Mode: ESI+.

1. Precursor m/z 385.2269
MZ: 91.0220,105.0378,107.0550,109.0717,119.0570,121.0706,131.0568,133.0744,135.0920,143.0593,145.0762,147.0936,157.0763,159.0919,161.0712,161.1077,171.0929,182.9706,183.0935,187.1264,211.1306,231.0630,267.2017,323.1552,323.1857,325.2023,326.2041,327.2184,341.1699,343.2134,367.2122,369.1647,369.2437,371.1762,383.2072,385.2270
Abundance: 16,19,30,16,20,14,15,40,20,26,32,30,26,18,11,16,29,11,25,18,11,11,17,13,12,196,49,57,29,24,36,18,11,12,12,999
Small ions: 161.1077 C10H13N2+, 157.0763 C10H9N2+, 135.0920 C8H11N2+. No formula scored well. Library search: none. RT 5.0 min.

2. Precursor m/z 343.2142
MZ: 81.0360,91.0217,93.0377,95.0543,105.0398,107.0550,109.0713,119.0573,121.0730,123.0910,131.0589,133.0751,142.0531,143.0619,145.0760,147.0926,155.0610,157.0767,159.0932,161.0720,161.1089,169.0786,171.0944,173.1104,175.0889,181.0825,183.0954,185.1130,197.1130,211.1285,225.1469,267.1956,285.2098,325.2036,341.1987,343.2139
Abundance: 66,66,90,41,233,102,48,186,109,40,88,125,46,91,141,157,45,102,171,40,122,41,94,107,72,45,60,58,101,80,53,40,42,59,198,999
Mass differences fit H2O to 325.2036. No formula scored well. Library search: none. RT 5.0 min.

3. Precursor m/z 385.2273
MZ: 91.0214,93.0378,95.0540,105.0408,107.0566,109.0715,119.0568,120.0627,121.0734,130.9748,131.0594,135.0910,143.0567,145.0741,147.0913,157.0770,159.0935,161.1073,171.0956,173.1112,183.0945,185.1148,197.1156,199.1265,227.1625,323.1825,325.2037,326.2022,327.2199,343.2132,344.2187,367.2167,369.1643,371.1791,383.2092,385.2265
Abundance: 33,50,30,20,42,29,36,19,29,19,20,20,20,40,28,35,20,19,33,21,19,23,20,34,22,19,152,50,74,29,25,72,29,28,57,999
Mass differences fit H2O to 367.2167. Small ions: 161.1073 C10H13N2+. No formula scored well. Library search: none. RT 5.0 min.

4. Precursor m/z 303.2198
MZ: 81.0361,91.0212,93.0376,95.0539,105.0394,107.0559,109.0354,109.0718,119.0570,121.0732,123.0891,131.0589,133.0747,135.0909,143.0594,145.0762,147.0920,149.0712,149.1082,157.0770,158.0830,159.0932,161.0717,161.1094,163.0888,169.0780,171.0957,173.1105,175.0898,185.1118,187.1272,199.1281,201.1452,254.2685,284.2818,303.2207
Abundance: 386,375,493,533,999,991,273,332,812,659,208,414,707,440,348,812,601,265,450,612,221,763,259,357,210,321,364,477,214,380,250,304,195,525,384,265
No formula scored well. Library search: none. RT 5.2 min.

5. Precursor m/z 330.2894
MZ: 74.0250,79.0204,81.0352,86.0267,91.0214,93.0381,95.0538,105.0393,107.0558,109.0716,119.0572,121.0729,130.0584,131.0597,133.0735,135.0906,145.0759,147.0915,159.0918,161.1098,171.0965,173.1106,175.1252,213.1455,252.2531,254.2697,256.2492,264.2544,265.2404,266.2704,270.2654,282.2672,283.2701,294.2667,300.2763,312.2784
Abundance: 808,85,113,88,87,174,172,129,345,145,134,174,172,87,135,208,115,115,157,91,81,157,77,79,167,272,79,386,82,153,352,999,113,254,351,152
Mass differences fit H2O to 312.2784, 2 H2O to 294.2667. No formula scored well. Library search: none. RT 5.1 min.

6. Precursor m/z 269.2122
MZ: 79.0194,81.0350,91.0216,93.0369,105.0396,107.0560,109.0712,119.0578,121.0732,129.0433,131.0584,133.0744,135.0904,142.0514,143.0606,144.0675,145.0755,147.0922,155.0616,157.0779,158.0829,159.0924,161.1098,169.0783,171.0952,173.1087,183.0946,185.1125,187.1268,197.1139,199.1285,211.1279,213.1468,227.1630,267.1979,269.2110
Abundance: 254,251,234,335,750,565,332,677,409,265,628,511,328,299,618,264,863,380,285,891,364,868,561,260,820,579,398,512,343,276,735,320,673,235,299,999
No formula scored well. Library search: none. RT 5.0 min.

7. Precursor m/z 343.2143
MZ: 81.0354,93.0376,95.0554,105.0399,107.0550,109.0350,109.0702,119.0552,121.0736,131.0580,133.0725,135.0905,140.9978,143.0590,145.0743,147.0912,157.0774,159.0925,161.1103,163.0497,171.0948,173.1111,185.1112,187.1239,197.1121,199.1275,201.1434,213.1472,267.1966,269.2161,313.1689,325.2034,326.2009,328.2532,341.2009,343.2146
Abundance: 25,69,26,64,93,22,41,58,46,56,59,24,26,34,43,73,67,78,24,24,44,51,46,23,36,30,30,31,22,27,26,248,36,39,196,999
Mass differences fit H2O to 325.2034. No formula scored well. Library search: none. RT 5.0 min.

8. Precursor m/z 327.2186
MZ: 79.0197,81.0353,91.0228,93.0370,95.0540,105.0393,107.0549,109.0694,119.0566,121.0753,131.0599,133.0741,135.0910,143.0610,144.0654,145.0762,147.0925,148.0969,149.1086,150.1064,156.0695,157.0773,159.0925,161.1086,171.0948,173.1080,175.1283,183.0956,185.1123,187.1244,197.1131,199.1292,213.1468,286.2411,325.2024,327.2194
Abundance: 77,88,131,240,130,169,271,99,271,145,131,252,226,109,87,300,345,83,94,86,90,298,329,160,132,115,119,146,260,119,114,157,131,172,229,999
Small ions: 143.0610 C9H7N2+, 131.0599 C8H7N2+. No formula scored well. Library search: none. RT 5.0 min.

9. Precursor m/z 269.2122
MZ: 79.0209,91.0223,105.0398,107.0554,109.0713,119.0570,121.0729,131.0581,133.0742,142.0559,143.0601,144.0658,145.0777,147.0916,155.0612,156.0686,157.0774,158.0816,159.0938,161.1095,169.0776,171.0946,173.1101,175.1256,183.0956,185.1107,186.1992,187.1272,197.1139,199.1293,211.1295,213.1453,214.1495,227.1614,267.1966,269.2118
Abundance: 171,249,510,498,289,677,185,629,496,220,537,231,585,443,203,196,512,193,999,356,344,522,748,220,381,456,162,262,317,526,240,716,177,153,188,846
No formula scored well. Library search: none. RT 5.1 min.

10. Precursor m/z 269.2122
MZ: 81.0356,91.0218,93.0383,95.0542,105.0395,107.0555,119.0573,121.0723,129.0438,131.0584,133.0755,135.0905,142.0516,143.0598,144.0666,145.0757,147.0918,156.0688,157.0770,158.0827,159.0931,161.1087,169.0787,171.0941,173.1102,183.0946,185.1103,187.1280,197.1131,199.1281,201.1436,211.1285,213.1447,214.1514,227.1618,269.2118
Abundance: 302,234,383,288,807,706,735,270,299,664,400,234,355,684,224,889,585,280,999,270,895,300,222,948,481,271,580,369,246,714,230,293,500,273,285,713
No formula scored well. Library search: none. RT 5.1 min.

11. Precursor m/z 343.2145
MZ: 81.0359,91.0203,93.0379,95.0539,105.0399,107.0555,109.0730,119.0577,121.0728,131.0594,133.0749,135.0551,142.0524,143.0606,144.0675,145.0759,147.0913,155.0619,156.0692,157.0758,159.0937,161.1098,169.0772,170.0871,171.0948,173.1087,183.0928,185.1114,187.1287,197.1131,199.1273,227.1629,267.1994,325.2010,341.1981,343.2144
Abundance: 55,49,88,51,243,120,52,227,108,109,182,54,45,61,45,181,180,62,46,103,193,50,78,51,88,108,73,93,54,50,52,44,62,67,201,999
Small ions: 157.0758 C10H9N2+, 143.0606 C9H7N2+. No formula scored well. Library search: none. RT 5.0 min.

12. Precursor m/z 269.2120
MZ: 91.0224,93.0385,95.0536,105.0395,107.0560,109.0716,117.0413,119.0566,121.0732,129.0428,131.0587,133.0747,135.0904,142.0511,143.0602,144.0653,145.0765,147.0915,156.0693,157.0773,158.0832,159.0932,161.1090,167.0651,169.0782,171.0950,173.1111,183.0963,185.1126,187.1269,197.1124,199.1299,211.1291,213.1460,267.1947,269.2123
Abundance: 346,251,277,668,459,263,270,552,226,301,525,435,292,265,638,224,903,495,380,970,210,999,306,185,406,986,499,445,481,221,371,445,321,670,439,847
No formula scored well. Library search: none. RT 5.1 min.

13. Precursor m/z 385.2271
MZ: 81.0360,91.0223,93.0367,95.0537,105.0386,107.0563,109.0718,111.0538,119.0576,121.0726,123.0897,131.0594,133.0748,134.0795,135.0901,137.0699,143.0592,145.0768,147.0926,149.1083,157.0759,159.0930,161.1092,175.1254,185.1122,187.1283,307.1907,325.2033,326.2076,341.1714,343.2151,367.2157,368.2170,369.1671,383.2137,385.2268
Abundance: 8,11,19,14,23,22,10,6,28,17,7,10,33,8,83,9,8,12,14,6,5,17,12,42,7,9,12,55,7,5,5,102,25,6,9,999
Mass differences fit H2O to 367.2157. Small ions: 157.0759 C10H9N2+. No formula scored well. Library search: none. RT 5.1 min.

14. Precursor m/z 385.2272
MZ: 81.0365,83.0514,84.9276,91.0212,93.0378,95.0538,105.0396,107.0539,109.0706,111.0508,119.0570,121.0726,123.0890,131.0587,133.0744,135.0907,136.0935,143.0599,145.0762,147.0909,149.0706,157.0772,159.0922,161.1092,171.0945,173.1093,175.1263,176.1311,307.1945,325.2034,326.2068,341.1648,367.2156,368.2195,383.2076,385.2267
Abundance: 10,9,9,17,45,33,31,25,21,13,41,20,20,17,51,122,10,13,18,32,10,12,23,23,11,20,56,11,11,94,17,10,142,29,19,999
Mass differences fit H2O to 367.2156. Small ions: 143.0599 C9H7N2+. No formula scored well. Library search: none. RT 5.1 min.

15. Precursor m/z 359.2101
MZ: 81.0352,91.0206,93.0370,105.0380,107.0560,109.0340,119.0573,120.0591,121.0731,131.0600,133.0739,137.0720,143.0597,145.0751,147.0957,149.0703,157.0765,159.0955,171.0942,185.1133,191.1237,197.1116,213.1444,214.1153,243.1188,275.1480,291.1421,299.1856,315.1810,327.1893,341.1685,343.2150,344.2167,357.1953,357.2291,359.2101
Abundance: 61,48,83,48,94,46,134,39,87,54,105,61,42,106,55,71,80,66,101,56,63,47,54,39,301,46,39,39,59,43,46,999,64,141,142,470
Small ions: 157.0765 C10H9N2+, 131.0600 C8H7N2+. No formula scored well. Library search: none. RT 5.1 min.

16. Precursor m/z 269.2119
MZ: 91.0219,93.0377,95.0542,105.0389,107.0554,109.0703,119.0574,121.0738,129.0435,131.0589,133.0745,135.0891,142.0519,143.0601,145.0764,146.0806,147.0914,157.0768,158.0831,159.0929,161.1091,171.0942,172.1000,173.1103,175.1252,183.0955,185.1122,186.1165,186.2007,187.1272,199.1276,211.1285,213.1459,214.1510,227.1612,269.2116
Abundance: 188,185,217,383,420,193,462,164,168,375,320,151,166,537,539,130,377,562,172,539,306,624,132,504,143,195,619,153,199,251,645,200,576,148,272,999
No formula scored well. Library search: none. RT 5.0 min.

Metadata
Organism: Sarcophyton trocheliophorum
Mass spectrometer: maXis
Extract: dichloromethane-methanol (1:1)
Material: soft coral crude extract
Setting: KB Channel
Method: C18 reverse phase, ESI positive, maXis
Latitude and longitude as deposited: 7.31 N, 134.52 E
Dataset: Sarcophyton coral samples from Palau
